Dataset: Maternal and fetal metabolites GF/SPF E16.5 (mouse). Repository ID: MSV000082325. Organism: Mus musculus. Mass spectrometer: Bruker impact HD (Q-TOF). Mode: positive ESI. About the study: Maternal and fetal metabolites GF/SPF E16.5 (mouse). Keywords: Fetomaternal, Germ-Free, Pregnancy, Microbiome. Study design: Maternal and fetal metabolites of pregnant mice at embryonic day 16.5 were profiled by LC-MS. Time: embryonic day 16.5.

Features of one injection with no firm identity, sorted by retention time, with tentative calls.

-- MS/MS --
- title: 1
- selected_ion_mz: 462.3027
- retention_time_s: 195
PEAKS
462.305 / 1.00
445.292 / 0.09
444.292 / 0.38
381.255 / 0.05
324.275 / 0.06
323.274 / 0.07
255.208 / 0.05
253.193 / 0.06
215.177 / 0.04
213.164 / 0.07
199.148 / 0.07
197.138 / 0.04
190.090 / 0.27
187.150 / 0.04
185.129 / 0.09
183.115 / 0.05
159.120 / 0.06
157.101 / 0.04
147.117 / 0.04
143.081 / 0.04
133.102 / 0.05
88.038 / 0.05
Mass differences fit H2O to 444.292. Fragments with one fitting formula: 157.101 C12H13+, 147.117 C11H15+, 143.081 C6H11N2O2+.

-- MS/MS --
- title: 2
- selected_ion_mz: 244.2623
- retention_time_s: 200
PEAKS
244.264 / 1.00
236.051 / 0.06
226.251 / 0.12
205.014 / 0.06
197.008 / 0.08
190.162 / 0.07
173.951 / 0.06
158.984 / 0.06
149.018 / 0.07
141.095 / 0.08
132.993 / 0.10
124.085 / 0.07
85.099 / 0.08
Ion formula probably C15H34NO+. A better scan would help confirm this.

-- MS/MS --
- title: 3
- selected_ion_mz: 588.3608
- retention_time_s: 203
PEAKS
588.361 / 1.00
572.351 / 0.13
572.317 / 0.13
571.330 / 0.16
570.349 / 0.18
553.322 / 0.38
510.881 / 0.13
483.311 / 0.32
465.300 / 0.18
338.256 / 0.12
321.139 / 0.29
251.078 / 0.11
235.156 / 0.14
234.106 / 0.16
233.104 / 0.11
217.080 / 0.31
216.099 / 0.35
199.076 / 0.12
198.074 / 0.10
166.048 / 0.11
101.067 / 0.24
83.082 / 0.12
Mass differences fit H2O to 570.349, H2O + NH3 to 553.322.
